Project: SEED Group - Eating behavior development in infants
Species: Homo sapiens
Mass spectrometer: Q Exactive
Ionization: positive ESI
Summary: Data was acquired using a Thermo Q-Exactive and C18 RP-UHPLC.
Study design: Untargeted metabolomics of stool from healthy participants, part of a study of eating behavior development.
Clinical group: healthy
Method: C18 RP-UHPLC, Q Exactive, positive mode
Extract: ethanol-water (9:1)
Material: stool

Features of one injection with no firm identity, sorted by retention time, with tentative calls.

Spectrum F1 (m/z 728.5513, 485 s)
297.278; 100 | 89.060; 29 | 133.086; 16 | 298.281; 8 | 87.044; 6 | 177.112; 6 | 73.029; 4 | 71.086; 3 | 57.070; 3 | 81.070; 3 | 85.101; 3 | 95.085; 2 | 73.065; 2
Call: C37H78NO12+; most likely C37H74O12 as [M+NH4]+. No structure assigned.
Ranked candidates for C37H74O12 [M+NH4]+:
0.19 CCCCCCCCCCCCCCCCC(=O)OCCOCCOCCOCCOCCOCCOCCOCCOCCOCCO (in silico)
0.81 not listed
Peak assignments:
297.278 = C19H37O2+
177.112 = C8H17O4+
89.060 = C4H9O2+
87.044 = C4H7O2+

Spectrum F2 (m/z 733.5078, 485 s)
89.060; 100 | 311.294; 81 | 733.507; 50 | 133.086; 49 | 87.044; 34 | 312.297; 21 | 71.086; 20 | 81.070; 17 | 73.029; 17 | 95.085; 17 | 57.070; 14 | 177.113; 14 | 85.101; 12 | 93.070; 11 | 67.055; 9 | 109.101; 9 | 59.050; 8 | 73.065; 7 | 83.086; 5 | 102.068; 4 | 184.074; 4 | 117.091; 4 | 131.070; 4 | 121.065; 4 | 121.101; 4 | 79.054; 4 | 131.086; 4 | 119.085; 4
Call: C37H74NaO12+; most likely C37H74O12 as [M+Na]+. No structure assigned. This ion alone may not settle the call.
Peak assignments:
733.507 = C37H74NaO12+ precursor
311.294 = C20H39O2+
177.113 = C8H17O4+
117.091 = C6H13O2+
109.101 = C8H13+
95.085 = C7H11+
93.070 = C7H9+
89.060 = C4H9O2+
87.044 = C4H7O2+
85.101 = C6H13+
83.086 = C6H11+
81.070 = C6H9+
73.065 = C4H9O+
73.029 = C3H5O2+
71.086 = C5H11+
67.055 = C5H7+
59.050 = C3H7O+
57.070 = C4H9+

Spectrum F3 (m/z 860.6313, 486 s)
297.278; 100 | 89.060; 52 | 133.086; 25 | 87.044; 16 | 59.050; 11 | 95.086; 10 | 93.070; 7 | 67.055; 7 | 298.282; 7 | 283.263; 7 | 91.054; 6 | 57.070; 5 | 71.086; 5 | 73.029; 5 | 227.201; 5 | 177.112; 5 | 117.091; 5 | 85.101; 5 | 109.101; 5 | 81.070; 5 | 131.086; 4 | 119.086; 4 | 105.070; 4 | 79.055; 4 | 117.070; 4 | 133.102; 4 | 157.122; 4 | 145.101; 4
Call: C43H90NO15+; most likely C43H86O15 as [M+NH4]+. No structure assigned. A better scan would help confirm this.
Ranked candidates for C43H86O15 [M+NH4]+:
0.13 CCCCCCCCCCCCCCCCC(=O)OCCOCCOCCOCCOCCOCCOCCOCCOCCOCCOCCOCCOCCO (in silico)
0.87 not listed
Peak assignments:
297.278 = C19H37O2+
283.263 = C18H35O2+
227.201 = C14H27O2+
177.112 = C8H17O4+
131.086 = C10H11+
119.086 = C9H11+
117.091 = C6H13O2+
109.101 = C8H13+
105.070 = C8H9+
95.086 = C7H11+
93.070 = C7H9+
91.054 = C7H7+
89.060 = C4H9O2+
87.044 = C4H7O2+
85.101 = C6H13+
81.070 = C6H9+
79.055 = C6H7+
73.029 = C3H5O2+
71.086 = C5H11+
67.055 = C5H7+
59.050 = C3H7O+
57.070 = C4H9+
